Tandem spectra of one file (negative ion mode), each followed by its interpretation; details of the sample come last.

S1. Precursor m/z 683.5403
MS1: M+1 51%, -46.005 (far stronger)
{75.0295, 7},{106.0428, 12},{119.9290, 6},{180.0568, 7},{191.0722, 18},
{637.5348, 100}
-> Likely inorganic or metal-containing ion. Eluted at 0.7 min. Energy setting: 77.

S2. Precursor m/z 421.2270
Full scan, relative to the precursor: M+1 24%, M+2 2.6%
{79.9574, 4},{80.9652, 100} "HO3S-",{375.2474, 2},{421.2286, 7} "precursor"
-> [M-H]- of C20H38O7S; best candidate, uncertain: Docusate, CCCCC(CC)COC(=O)CC(C(=O)OCC(CC)CCCC)S(=O)(=O)O. Likely class: Fatty Acyls. Eluted at 0.7 min. Energy setting: 77.
Possible structures for C20H38O7S [M-H]- (probability): Docusate, CCCCC(CC)COC(=O)CC(C(=O)OCC(CC)CCCC)S(=O)(=O)O: 0.52; 1,4-dioctoxy-1,4-dioxobutane-2-sulfonic acid, CCCCCCCCOC(=O)CC(C(=O)OCCCCCCCC)S(=O)(=O)O: 0.10; CC(COC(=O)CC(C(=O)OCC(C)CC(C)(C)C)S(=O)(=O)O)CC(C)(C)C: 0.06; CCCC(C)C(CC)OC(=O)CC(C(=O)OC(CC)C(C)CCC)S(=O)(=O)O: 0.05; not listed: 0.27

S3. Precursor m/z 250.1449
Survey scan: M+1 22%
{133.9697, 1},{234.1157, 1},{235.1215, 2} "C13H17NO3-•",{250.1451, 100} "precursor"
-> Ion formula probably C14H20NO3-. Eluted at 0.7 min. Energy setting: 77.
Possible structures for C14H21NO3 [M-H]- (probability): 3,4-dimethoxy-N-(pentan-3-yl)benzamide, CCC(CC)NC(=O)c1ccc(OC)c(OC)c1: 0.08; 3,4-dimethoxy-N-(3-methylbutyl)benzamide, COc1ccc(C(=O)NCCC(C)C)cc1OC: 0.06; N-hexyl-4-hydroxy-3-methoxybenzamide, CCCCCCNC(=O)c1ccc(O)c(OC)c1 (in silico): 0.04; not listed: 0.82

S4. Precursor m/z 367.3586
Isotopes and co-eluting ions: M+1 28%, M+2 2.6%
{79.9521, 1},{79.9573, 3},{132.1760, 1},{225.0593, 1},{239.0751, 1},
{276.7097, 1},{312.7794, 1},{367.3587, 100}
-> Ion formula probably C24H47O2-. Eluted at 0.7 min. Energy setting: 77.

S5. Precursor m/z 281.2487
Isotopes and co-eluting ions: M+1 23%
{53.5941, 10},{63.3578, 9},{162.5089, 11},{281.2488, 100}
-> The ion is C18H33O2-. This scan alone may not settle the call. Eluted at 0.6 min. Energy setting: 77.

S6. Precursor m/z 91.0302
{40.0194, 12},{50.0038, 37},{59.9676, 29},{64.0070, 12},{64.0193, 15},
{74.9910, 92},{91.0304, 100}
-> Not annotated. The spectrum may be mixed. Eluted at 0.7 min. Energy setting: 77.

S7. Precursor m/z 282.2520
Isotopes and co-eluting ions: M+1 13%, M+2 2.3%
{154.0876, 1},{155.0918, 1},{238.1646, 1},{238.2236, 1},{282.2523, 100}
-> The ion is C18H33O2-. The selected precursor is its M+1 isotope peak. Eluted at 0.7 min. Energy setting: 77.

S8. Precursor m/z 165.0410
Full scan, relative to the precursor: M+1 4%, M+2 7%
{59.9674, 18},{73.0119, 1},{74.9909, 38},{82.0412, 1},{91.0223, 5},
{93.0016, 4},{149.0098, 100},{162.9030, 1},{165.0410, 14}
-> Ranked ion formulas (unconfirmed): C6H13OS2- (score 0.70, explains 85%). Top candidate: [M-H]- of C6H14OS2. Under C6H13OS2-: assigned ions: 149.0098 C5H9OS2-, 91.0223 C3H7OS-, 74.9909 C2H3OS-. Eluted at 0.7 min. Energy setting: 77.

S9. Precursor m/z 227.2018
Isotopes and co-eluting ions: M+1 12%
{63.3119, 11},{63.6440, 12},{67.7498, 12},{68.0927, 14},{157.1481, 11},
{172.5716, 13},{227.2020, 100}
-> The ion is C14H27O2-. This scan alone may not settle the call. Eluted at 0.6 min. Energy setting: 77.

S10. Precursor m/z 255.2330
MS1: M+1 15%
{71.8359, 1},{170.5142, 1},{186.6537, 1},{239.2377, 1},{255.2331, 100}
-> The ion is C16H31O2-. This scan alone may not settle the call. Eluted at 0.7 min. Energy setting: 77.

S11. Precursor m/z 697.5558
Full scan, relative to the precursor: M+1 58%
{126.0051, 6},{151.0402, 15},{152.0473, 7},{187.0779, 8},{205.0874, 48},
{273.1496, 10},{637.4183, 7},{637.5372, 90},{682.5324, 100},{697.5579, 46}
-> Likely inorganic or metal-containing ion. Eluted at 0.7 min. Energy setting: 77.

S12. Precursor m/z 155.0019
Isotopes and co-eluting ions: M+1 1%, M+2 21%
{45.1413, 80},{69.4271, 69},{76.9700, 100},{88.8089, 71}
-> Ion formula probably C3H7O5S-. This scan alone may not settle the call. Eluted at 0.7 min. Energy setting: 77.

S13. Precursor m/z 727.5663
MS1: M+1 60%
{109.0298, 3},{165.0194, 3},{166.0274, 16} "C8H6O4-•",{167.0352, 15} "C8H7O4-",{180.0435, 8},
{181.0512, 7} "C9H9O4-",{202.0636, 4},{204.0433, 3},{205.0507, 38} "C11H9O4-",{219.0661, 11} "C12H11O4-",
{220.0742, 100} "C12H12O4-•",{235.0977, 35} "C13H15O4-",{288.1361, 9},{303.1609, 3},{356.1985, 3},
{697.5197, 96} "C47H69O4- (loss of C2H6)",{712.5433, 59} "C48H72O4-•",{727.5665, 15} "precursor"
-> Ion formula probably C49H75O4-. Eluted at 0.7 min. Energy setting: 77.
Possible structures for C49H76O4 [M-H]- (probability): ubiquinol-8, COc1c(O)c(C)c(CC=C(C)CCC=C(C)CCC=C(C)CCC=C(C)CCC=C(C)CCC=C(C)CCC=C(C)CCC=C(C)C)c(O)c1OC: 0.43; not listed: 0.57

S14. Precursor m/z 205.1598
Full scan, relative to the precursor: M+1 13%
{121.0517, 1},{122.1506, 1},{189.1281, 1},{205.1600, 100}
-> Ion C14H21O-, likely [M-H]- of C14H22O; structure open. Eluted at 0.7 min. Energy setting: 77.

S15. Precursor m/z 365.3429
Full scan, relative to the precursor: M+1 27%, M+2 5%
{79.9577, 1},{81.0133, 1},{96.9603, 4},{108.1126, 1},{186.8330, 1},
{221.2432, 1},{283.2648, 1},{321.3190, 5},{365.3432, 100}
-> Ion formula probably C24H45O2-. This scan alone may not settle the call. Eluted at 0.7 min. Energy setting: 77.

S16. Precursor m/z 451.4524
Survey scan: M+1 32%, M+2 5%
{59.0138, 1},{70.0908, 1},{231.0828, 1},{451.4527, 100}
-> The ion is C30H59O2-. Eluted at 0.7 min. Energy setting: 77.

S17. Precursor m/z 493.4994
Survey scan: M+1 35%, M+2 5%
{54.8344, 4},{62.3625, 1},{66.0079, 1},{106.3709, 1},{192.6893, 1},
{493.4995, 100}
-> Ion formula probably C33H65O2-. This scan alone may not settle the call. Eluted at 0.7 min. Energy setting: 77.

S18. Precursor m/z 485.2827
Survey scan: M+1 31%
{53.9215, 4},{59.0139, 1},{62.9642, 16},{78.9591, 6} "O3P-",{173.0975, 1} "C12H13O-",
{280.1247, 1},{421.3088, 1},{469.2517, 3} "C28H38O4P- (loss of CH4)",{470.2579, 1},{485.2829, 100} "precursor"
-> Ion C29H42O4P-, likely [M-H]- of C29H43O4P; structure open. Eluted at 0.7 min. Energy setting: 77.
Possible structures for C29H43O4P [M-H]- (probability): CC(C)(C)c1cc2c(c(C(C)(C)C)c1)OP(=O)(O)Oc1c(cc(C(C)(C)C)cc1C(C)(C)C)C2: 0.34; CC(C)(C)c1cc(C(C)(C)C)c2cc1Cc1cc(c(C(C)(C)C)cc1C(C)(C)C)OP(=O)(O)O2: 0.06; CC(C)(C)c1c2ccc(c1C(C)(C)C)OP(=O)(O)Oc1ccc(c(C(C)(C)C)c1C(C)(C)C)C2: 0.05; CC(C)(C)c1cc2c(c(C(C)(C)C)c1)OP(O)Oc1c(cc(C(C)(C)C)c(O)c1C(C)(C)C)C2 (in silico): 0.05; not listed: 0.50

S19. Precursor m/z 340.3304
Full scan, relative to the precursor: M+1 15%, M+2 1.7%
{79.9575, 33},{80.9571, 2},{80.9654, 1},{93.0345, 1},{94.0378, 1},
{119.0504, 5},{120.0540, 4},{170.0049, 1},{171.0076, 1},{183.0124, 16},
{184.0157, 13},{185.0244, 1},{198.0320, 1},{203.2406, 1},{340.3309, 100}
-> Ion formula probably C22H43O2-. The selected precursor is its M+1 isotope peak. Eluted at 0.7 min. Energy setting: 77.

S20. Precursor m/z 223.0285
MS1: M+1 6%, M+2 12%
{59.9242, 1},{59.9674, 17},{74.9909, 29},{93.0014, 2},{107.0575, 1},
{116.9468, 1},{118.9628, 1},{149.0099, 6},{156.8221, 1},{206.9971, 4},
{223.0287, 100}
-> Ranked ion formulas (unconfirmed): C7H11O6S- (score 0.81, explains 65%). Top candidate: [M-H]- of C7H12O6S. Under C7H11O6S-: fragments: 206.9971 C6H7O6S-, 149.0099 C4H5O6-, 93.0014 C2H5O2S-, 74.9909 C2H3OS-. Eluted at 0.7 min. Energy setting: 77.

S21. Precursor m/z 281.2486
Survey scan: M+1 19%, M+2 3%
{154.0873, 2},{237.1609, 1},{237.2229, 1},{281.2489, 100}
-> Ion formula probably C18H33O2-. May be an in-source fragment. Eluted at 0.7 min. Energy setting: 77.

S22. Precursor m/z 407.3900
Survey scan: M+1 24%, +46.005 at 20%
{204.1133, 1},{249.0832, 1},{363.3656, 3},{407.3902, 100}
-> The ion is C27H51O2-. This scan alone may not settle the call. Eluted at 0.7 min. Energy setting: 77.

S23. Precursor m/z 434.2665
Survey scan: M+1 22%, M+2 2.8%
{59.0139, 8} "C2H3O2-",{96.9606, 2},{227.0499, 2},{228.0527, 2},{234.1214, 1},
{374.1841, 3},{374.2457, 100} "C21H32N3O3- (loss of C2H4O2)",{374.3084, 2},{382.2049, 1}
-> Ion C23H36N3O5-, likely [M+CH3COO]- of C21H33N3O3; structure open. Likely class: Benzene and substituted derivatives. Eluted at 0.7 min. Energy setting: 77.
Possible structures for C21H33N3O3 [M+CH3COO]- (probability): CC(C)(C)C(=O)Nc1cc(NC(=O)C(C)(C)C)cc(NC(=O)C(C)(C)C)c1: 0.49; N-[3,5-bis(3-methylbutanoylamino)phenyl]-3-methylbutanamide, CC(C)CC(=O)Nc1cc(NC(=O)CC(C)C)cc(NC(=O)CC(C)C)c1: 0.04; not listed: 0.47

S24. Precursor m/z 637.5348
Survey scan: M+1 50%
{106.0426, 11} "C7H6O-•",{107.0504, 6} "C7H7O- from *Cc1ccccc1O",{119.0504, 2} "C8H7O-",{143.0502, 1} "C10H7O-",{147.0818, 1} "C10H11O- from *C(C)=CCc1ccccc1O",
{159.0817, 3} "C11H11O- from *CC(C)=CCc1ccccc1O",{637.5353, 100} "precursor"
-> [M-H]- of C46H70O, probably 2-octaprenylphenol, CC(C)=CCCC(C)=CCCC(C)=CCCC(C)=CCCC(C)=CCCC(C)=CCCC(C)=CCCC(C)=CCc1ccccc1O. Likely class: Prenol lipids. Eluted at 0.7 min. Energy setting: 77.
Possible structures for C46H70O [M-H]- (probability): 2-octaprenylphenol, CC(C)=CCCC(C)=CCCC(C)=CCCC(C)=CCCC(C)=CCCC(C)=CCCC(C)=CCCC(C)=CCc1ccccc1O: 0.72; not listed: 0.28

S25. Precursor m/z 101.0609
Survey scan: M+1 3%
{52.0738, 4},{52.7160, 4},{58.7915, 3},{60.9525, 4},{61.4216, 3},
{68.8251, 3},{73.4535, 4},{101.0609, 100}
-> The ion is C5H9O2-. This scan alone may not settle the call. Eluted at 0.7 min. Energy setting: 77.

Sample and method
Source: Escherichia coli
MS platform: Thermo Orbitrap Exploris 240
Preparation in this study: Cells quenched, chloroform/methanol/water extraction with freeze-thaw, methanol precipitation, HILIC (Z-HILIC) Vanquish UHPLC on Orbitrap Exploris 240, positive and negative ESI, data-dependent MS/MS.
Dose: 4x MIC
Material: bacterial cell pellet
Strain: clinical isolate
Time: 0 h
Title: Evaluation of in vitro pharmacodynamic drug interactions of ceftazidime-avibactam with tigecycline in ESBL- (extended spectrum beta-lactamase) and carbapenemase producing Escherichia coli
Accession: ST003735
